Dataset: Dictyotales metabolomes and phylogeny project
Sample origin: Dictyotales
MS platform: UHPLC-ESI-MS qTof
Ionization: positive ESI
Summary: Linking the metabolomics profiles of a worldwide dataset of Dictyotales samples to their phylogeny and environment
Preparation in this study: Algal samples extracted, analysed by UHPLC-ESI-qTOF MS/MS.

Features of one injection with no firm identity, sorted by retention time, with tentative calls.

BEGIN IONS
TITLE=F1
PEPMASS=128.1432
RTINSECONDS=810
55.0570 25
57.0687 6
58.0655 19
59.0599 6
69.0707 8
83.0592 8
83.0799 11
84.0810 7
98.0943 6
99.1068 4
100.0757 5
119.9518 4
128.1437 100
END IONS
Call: Ion formula C8H18N+; adduct and structure open. This scan alone may not settle the call.

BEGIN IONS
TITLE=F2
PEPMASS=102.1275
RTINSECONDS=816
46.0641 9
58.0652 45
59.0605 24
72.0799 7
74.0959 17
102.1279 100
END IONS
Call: Tentatively Triethylamine, CCN(CC)CC (C6H15N, [M+H]+). Likely class: Organonitrogen compounds. This scan alone may not settle the call. Estimated probability 0.56.
Peak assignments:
  m/z 102.1279 precursor
  m/z 74.0959 C4H12N+ (C2H4 lost)
  m/z 72.0799 C4H10N+ (C2H6 lost)
  m/z 58.0652 C3H8N+ (C3H8 lost)
Candidates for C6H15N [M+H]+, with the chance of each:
  Triethylamine, CCN(CC)CC: 0.56
  hexylamine, CCCCCCN: 0.03
  none of these: 0.41

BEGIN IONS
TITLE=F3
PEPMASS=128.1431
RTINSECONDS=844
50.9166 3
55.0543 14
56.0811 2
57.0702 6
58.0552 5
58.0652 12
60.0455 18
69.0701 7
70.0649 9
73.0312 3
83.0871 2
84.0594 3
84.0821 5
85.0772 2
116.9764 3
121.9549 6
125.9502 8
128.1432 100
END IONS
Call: Ion formula C8H18N+; adduct and structure open. This scan alone may not settle the call.

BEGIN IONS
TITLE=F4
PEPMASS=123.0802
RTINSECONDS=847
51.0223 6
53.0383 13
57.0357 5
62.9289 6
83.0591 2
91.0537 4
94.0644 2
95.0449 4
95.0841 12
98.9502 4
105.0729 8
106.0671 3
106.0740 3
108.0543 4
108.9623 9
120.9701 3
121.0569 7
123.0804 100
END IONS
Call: Ion formula C8H11O+; adduct and structure open.

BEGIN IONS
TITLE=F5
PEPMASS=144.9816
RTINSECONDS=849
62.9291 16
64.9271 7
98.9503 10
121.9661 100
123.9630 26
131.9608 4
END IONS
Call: Reads as inorganic or metal-containing ion. Estimated probability 0.80.

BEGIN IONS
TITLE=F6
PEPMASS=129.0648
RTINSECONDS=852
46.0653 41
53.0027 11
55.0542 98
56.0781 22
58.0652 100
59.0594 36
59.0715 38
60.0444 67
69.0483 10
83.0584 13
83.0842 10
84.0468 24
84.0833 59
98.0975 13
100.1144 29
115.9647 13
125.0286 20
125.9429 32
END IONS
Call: Ion formula C5H9N2O2+; adduct and structure open. This scan alone may not settle the call.

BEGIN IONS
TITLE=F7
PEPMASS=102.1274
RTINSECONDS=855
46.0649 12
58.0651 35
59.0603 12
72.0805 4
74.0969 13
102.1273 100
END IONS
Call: Likely Triethylamine, CCN(CC)CC (C6H15N, [M+H]+). Likely class: Organonitrogen compounds. Estimated probability 0.82.
Peak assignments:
  m/z 102.1273 precursor
  m/z 74.0969 C4H12N+ (C2H4 lost)
  m/z 72.0805 C4H10N+ (C2H6 lost)
  m/z 58.0651 C3H8N+ (C3H8 lost)
  m/z 46.0649 C2H8N+ (C4H8 lost)
Candidates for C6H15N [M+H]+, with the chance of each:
  Triethylamine, CCN(CC)CC: 0.82
  none of these: 0.18

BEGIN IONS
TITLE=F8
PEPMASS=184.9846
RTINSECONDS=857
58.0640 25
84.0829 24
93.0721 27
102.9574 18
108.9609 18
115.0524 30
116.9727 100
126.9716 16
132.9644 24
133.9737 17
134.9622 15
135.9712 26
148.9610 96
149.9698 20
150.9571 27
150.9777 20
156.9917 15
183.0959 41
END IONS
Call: Reads as inorganic or metal-containing ion. Estimated probability 0.65.

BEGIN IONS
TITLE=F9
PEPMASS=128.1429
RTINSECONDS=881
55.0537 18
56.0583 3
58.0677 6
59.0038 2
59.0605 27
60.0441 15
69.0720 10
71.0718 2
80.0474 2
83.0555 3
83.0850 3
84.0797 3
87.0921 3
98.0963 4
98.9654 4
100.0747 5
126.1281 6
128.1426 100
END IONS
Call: Ion formula C8H18N+; adduct and structure open. This scan alone may not settle the call.

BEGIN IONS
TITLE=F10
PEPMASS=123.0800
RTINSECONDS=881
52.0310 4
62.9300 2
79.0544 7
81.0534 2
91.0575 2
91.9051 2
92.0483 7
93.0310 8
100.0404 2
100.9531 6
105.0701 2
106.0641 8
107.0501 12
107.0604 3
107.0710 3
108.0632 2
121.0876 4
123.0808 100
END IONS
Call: Tentative composition C8H11O+.

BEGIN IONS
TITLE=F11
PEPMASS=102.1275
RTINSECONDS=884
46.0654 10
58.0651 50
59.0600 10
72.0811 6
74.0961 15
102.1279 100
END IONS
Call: Likely Triethylamine, CCN(CC)CC (C6H15N, [M+H]+). Likely class: Organonitrogen compounds. Estimated probability 0.82.
Peak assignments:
  m/z 102.1279 precursor
  m/z 74.0961 C4H12N+ (C2H4 lost)
  m/z 72.0811 C4H10N+ (C2H6 lost)
  m/z 58.0651 C3H8N+ (C3H8 lost)
  m/z 46.0654 C2H8N+ (C4H8 lost)
Candidates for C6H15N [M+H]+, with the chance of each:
  Triethylamine, CCN(CC)CC: 0.82
  none of these: 0.18

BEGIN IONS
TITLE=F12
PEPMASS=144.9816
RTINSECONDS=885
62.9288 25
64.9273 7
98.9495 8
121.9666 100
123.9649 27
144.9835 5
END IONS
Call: Reads as inorganic or metal-containing ion. Estimated probability 0.80.

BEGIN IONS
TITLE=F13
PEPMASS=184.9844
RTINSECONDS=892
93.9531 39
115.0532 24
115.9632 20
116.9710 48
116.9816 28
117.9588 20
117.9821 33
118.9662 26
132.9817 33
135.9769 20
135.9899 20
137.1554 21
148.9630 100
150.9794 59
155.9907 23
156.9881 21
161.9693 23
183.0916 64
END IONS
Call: Reads as inorganic or metal-containing ion. Estimated probability 0.65.

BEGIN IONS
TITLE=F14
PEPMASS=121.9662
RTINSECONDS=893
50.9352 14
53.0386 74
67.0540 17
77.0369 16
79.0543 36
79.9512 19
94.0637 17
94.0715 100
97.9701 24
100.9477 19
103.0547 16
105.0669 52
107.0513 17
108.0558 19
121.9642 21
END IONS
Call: Formula: undetermined. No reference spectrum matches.

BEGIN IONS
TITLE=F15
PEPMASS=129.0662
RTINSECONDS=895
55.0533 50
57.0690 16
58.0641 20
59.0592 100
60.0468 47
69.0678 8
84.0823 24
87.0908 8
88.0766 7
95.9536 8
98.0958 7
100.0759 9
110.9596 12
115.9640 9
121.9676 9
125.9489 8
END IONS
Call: Ion formula C5H9N2O2+; adduct and structure open. This scan alone may not settle the call.

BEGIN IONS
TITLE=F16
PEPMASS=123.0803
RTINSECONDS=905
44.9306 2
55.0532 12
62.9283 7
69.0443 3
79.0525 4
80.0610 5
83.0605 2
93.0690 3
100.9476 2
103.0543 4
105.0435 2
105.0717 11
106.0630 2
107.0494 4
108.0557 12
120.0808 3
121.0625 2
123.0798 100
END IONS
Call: Neutral losses: CH2O to 93.0690. Fragments with one fitting formula: 107.0494 C7H7O+, 83.0605 C4H7N2+, 69.0443 C3H5N2+. Formula: undetermined. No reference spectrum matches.

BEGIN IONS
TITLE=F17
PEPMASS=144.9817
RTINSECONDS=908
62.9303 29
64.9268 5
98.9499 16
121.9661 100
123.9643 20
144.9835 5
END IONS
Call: Reads as inorganic or metal-containing ion. Estimated probability 0.80.

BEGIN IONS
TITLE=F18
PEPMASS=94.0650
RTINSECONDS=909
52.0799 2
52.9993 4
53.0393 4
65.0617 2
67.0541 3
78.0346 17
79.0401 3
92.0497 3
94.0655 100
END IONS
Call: Likely formula C6H7N ([M+H]+, ion C6H8N+). This scan alone may not settle the call. Estimated probability 0.92.
Peak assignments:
  m/z 94.0655 precursor
  m/z 78.0346 C5H4N+ (CH4 lost)
  m/z 67.0541 C5H7+ (HCN lost)
  m/z 53.0393 C4H5+ (C2H3N lost)
Candidates, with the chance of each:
  2-Methylpyridine, Cc1ccccn1 as [M+H]+: 0.22
  N-Methylpyridinium, C[n+]1ccccc1 as [M]+: 0.12
  4-Methylpyridine, Cc1ccncc1 as [M+H]+: 0.06
  3-Methylpyridine, Cc1cccnc1 as [M+H]+: 0.04
  none of these: 0.56

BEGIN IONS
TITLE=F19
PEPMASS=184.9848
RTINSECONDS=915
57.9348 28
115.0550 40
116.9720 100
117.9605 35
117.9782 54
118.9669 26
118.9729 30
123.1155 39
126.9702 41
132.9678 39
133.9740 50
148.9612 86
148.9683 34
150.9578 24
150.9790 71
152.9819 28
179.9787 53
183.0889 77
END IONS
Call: Reads as inorganic or metal-containing ion. Estimated probability 0.65.

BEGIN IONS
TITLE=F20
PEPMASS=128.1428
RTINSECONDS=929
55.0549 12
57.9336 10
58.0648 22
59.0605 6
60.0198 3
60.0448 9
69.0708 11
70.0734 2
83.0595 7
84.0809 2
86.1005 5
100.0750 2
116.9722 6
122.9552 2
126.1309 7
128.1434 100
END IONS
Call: Ion formula C8H18N+; adduct and structure open. This scan alone may not settle the call.

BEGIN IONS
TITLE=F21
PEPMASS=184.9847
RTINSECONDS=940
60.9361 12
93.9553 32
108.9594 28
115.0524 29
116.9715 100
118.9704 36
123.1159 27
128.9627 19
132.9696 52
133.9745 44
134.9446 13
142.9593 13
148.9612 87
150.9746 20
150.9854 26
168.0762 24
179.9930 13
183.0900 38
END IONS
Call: Reads as inorganic or metal-containing ion. Estimated probability 0.65.

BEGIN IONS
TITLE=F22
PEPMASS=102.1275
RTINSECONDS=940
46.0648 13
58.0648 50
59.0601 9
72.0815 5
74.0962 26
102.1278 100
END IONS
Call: Likely Triethylamine, CCN(CC)CC (C6H15N, [M+H]+). Likely class: Organonitrogen compounds. Estimated probability 0.82.
Peak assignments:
  m/z 102.1278 precursor
  m/z 74.0962 C4H12N+ (C2H4 lost)
  m/z 72.0815 C4H10N+ (C2H6 lost)
  m/z 58.0648 C3H8N+ (C3H8 lost)
  m/z 46.0648 C2H8N+ (C4H8 lost)
Candidates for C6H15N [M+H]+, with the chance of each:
  Triethylamine, CCN(CC)CC: 0.82
  none of these: 0.18

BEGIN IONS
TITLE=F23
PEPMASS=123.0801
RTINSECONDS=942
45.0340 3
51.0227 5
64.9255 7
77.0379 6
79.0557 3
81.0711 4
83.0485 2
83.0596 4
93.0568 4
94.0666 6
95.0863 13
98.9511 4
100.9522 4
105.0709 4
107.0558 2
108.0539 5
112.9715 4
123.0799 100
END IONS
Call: Ion formula C8H11O+; adduct and structure open.

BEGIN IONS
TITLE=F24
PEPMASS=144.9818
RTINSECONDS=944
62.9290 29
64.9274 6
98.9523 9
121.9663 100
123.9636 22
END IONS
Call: Reads as inorganic or metal-containing ion. Estimated probability 0.80.
